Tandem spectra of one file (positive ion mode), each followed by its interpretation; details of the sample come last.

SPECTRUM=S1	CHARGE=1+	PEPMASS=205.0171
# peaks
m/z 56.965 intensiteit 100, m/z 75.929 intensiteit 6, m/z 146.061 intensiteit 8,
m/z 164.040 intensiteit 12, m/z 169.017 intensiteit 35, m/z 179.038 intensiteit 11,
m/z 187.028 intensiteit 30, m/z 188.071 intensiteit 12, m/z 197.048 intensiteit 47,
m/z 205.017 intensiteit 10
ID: Reads as calcium adduct ion (CaC9H9O3+). Retention time: 2.4 min.

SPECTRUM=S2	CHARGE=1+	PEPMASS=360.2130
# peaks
m/z 70.066 intensiteit 6 "C4H8N+", m/z 72.081 intensiteit 100 "C4H10N+", m/z 86.096 intensiteit 14 "C5H12N+",
m/z 102.055 intensiteit 12 "C4H8NO2+", m/z 132.102 intensiteit 5 "C6H14NO2+", m/z 146.117 intensiteit 17 "C7H16NO2+",
m/z 183.113 intensiteit 5 "C9H15N2O2+ loss of C7H15NO4", m/z 197.128 intensiteit 5 "C10H17N2O2+ loss of C6H13NO4", m/z 201.123 intensiteit 41 "C9H17N2O3+ loss of C7H13NO3",
m/z 229.119 intensiteit 39 "C10H17N2O4+ loss of C6H13NO2", m/z 231.170 intensiteit 6 "C11H23N2O3+ loss of C5H7NO3", m/z 243.134 intensiteit 17 "C11H19N2O4+ loss of C5H11NO2",
m/z 256.011 intensiteit 5, m/z 260.150 intensiteit 9 "C12H22NO5+ loss of C4H8N2O"
ID: Likely formula C16H29N3O6 ([M+H]+, ion C16H30N3O6+). Retention time: 2.4 min.
Possible structures for C16H29N3O6 [M+H]+ (probability): Val-Glu-Ile, CCC(C)C(NC(=O)C(CCC(=O)O)NC(=O)C(N)C(C)C)C(=O)O 7%; Glu-Val-Ile, CCC(C)C(NC(=O)C(NC(=O)C(N)CCC(=O)O)C(C)C)C(=O)O 3%; other 90%

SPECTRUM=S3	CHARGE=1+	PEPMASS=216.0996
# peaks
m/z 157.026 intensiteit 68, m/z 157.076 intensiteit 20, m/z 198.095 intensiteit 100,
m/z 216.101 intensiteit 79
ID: Ion formula C11H15NNaO2+; adduct and structure open. This ion alone may not settle the call. Retention time: 2.4 min.

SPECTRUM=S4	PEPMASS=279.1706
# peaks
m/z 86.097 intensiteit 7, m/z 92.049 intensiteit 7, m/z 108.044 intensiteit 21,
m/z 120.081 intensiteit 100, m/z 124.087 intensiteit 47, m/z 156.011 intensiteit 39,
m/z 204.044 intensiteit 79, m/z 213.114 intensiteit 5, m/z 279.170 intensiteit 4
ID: Likely formula C15H22N2O3 ([M+H]+, ion C15H23N2O3+). Retention time: 2.5 min.

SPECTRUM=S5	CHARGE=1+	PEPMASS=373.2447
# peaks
m/z 86.097 intensiteit 100 "C5H12N+", m/z 115.086 intensiteit 5 "C5H11N2O+", m/z 131.118 intensiteit 27 "C6H15N2O+",
m/z 197.128 intensiteit 7 "C10H17N2O2+ loss of C7H16N2O3", m/z 208.096 intensiteit 5, m/z 225.124 intensiteit 8 "C11H17N2O3+ loss of C6H16N2O2",
m/z 242.150 intensiteit 37 "C11H20N3O3+ loss of C6H13NO2", m/z 243.134 intensiteit 10 "C11H19N2O4+ loss of C6H14N2O", m/z 260.160 intensiteit 4 "C11H22N3O4+ loss of C6H11NO"
ID: Ion formula probably C17H33N4O5+. This ion alone may not settle the call. Retention time: 2.3 min.

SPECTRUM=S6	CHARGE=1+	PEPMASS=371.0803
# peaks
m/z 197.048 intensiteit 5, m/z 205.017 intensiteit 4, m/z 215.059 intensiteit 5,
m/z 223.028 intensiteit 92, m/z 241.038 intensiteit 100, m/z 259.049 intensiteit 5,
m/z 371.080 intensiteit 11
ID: Reads as metal adduct ion. Retention time: 2.4 min.

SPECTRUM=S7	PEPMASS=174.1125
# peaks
m/z 86.097 intensiteit 91 "C5H12N+ loss of C3H4O3", m/z 118.065 intensiteit 10, m/z 128.106 intensiteit 16 "C7H14NO+ loss of CH2O2",
m/z 132.068 intensiteit 14, m/z 132.102 intensiteit 24 "C6H14NO2+ loss of C2H2O", m/z 144.081 intensiteit 10,
m/z 146.060 intensiteit 100, m/z 158.984 intensiteit 8, m/z 169.016 intensiteit 8,
m/z 169.998 intensiteit 8, m/z 174.112 intensiteit 61 "precursor"
ID: Likely formula C8H15NO3 ([M+H]+, ion C8H16NO3+). Likely class: Carboxylic acids and derivatives. Retention time: 2.4 min.
Possible structures for C8H15NO3 [M+H]+ (probability): N-acetyl-l-leucine, CC(=O)NC(CC(C)C)C(=O)O 37%; N-acetyl-d-norleucine, CCCCC(NC(C)=O)C(=O)O 7%; N-Acetyl-allo-isoleucine, CCC(C)C(NC(C)=O)C(=O)O 4%; other 52%

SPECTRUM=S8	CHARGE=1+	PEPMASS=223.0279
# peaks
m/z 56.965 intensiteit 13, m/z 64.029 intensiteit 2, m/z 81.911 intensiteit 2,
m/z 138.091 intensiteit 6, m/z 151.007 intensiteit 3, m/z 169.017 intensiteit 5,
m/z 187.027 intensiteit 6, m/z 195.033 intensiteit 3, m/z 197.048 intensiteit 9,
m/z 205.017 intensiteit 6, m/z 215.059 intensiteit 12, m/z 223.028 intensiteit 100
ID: Precursor loses H2O to 205.017, CO to 195.033. No formula scored well. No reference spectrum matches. Retention time: 2.4 min.

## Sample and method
Source given for the study: environmental samples
Acquired on: Q Exactive
Method: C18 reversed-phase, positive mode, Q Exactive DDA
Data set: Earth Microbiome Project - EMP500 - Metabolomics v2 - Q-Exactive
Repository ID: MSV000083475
